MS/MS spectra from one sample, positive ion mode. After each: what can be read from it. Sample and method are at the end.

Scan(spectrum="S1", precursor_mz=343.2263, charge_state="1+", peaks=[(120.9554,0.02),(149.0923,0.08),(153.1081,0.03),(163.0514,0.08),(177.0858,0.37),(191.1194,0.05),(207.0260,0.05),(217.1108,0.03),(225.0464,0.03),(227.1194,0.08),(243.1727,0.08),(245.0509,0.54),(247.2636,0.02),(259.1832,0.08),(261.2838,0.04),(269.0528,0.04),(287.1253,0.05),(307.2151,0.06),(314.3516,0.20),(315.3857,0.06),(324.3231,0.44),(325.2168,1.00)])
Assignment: Best ion formula, uncertain: C22H31O3+. Some main peaks are unassigned, so the spectrum may be mixed. RT 5056 s. CE 35.

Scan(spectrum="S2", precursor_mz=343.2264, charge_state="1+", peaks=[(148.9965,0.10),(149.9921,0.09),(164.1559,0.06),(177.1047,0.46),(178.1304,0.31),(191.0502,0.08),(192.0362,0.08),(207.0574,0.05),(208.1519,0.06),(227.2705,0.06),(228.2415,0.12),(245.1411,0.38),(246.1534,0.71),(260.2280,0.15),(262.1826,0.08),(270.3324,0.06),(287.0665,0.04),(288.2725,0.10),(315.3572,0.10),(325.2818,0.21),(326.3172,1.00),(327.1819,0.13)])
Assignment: Best ion formula, uncertain: C22H31O3+. A better scan would help confirm this. Some main peaks are unassigned, so the spectrum may be mixed. RT 5060 s. CE 35.

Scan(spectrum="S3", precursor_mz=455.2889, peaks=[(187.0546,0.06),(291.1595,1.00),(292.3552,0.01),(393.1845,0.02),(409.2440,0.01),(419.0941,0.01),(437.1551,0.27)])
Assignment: Ranked ion formulas (unconfirmed): C27H39N2O4+ (55% of fragment height). The spectrum may be mixed. RT 5043 s. CE 35.

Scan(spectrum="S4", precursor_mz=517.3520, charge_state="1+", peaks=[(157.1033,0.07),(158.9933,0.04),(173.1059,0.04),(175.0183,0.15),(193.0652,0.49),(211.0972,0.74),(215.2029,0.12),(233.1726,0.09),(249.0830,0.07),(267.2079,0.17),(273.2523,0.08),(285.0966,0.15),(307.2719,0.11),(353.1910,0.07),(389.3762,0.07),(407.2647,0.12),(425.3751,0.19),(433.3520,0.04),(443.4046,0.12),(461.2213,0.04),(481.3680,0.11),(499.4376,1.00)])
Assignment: Best ion formula, uncertain: C31H49O6+. Some main peaks are unassigned, so the spectrum may be mixed. RT 5067 s. CE 35.

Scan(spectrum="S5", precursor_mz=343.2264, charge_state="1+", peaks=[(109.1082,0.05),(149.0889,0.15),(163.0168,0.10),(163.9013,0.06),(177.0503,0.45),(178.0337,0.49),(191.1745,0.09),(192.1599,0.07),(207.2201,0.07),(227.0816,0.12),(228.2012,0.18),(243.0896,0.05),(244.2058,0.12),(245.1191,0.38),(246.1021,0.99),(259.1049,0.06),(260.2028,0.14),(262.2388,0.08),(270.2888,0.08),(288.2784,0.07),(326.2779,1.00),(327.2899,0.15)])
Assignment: Best ion formula, uncertain: C22H31O3+. A better scan would help confirm this. Some main peaks are unassigned, so the spectrum may be mixed. RT 5061 s. CE 35.

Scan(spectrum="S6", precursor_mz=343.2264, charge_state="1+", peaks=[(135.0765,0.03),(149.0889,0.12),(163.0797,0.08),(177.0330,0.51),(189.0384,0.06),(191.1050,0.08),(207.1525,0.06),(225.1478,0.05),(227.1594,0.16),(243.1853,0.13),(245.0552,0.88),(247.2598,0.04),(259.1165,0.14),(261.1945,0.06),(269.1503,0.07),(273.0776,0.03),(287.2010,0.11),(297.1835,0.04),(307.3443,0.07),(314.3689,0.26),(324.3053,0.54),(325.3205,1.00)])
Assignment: Best ion formula, uncertain: C22H31O3+. Some main peaks are unassigned, so the spectrum may be mixed. RT 5057 s. CE 35.

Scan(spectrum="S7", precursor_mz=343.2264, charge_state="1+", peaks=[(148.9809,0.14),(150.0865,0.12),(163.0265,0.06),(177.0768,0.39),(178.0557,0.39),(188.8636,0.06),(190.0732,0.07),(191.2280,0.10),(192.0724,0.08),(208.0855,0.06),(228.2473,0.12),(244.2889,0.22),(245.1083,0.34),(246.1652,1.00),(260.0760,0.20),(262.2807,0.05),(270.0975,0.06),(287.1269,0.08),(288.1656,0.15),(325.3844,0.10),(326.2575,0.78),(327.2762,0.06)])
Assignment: Best ion formula, uncertain: C22H31O3+. A better scan would help confirm this. Some main peaks are unassigned, so the spectrum may be mixed. RT 5063 s. CE 35.

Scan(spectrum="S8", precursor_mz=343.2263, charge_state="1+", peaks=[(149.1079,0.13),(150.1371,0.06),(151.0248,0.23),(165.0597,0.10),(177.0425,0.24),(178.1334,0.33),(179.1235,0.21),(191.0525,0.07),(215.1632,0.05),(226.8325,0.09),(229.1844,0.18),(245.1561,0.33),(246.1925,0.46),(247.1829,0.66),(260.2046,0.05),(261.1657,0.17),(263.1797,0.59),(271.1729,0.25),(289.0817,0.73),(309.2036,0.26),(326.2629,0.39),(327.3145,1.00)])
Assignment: Best ion formula, uncertain: C22H31O3+. A better scan would help confirm this. Some main peaks are unassigned, so the spectrum may be mixed. RT 5073 s. CE 35.

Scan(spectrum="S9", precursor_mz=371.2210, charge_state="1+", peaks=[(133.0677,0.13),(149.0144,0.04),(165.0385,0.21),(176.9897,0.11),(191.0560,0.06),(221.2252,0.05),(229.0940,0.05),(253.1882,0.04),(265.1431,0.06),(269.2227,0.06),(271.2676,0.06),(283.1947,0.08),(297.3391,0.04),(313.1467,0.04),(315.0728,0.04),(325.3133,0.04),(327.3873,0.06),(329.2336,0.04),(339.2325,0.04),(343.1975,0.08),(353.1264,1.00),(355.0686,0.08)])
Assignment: Best ion formula, uncertain: C23H31O4+. A better scan would help confirm this. Some main peaks are unassigned, so the spectrum may be mixed. RT 5053 s. CE 35.

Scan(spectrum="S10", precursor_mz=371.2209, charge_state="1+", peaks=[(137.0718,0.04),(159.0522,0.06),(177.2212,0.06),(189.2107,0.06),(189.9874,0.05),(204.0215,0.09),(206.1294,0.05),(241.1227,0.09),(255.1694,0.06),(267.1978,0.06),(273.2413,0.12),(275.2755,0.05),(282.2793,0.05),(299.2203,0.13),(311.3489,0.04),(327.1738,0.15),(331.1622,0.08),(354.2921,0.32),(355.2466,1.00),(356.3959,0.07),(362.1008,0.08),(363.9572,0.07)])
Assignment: Best ion formula, uncertain: C23H31O4+. A better scan would help confirm this. Some main peaks are unassigned, so the spectrum may be mixed. RT 5047 s. CE 35.

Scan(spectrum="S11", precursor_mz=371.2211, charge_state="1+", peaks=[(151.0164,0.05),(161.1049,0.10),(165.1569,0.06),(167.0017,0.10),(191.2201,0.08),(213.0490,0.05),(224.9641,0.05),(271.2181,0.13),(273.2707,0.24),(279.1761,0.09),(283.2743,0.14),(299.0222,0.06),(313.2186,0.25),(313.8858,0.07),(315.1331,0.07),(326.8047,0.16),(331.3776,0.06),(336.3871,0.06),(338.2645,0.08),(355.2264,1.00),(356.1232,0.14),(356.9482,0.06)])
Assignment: Best ion formula, uncertain: C23H31O4+. RT 5045 s. CE 35.

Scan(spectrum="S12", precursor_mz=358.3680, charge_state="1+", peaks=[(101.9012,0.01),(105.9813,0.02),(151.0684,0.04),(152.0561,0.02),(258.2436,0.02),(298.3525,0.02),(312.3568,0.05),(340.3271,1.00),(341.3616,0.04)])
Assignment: Best ion formula, uncertain: C22H48NO2+. Some main peaks are unassigned, so the spectrum may be mixed. RT 5048 s. CE 35.

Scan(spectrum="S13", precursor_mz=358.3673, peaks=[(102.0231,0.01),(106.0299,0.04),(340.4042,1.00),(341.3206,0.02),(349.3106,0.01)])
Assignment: Best ion formula, uncertain: C22H48NO2+. A better scan would help confirm this. Some main peaks are unassigned, so the spectrum may be mixed. RT 5041 s. CE 35.

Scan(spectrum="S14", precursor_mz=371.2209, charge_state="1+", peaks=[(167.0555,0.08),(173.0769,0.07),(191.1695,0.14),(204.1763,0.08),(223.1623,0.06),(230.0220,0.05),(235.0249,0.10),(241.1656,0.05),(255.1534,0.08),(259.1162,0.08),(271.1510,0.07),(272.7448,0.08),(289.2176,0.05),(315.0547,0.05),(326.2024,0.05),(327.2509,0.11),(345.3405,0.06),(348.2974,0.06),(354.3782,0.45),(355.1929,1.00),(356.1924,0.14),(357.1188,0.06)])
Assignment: Best ion formula, uncertain: C23H31O4+. A better scan would help confirm this. RT 5048 s. CE 35.

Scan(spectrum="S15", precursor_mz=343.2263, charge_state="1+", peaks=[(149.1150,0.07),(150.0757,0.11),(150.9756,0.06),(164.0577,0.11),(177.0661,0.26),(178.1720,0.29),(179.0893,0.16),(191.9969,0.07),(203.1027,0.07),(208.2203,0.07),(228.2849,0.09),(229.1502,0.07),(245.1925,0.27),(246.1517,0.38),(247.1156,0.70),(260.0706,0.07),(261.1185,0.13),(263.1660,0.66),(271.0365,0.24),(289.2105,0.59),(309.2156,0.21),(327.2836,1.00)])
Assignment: Best ion formula, uncertain: C22H31O3+. A better scan would help confirm this. Some main peaks are unassigned, so the spectrum may be mixed. RT 5071 s. CE 35.

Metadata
Listed for the study as a whole: Petroselinum crispum, blank sample
MS platform: LTQ-FT (Thermo Fisher Scientific)
Sample: organism: Petroselinum crispum; cultivar: Paramount; treatment: greenhouse grown, 15N labeled
Data set: LC-MS analysis of parsley
Repository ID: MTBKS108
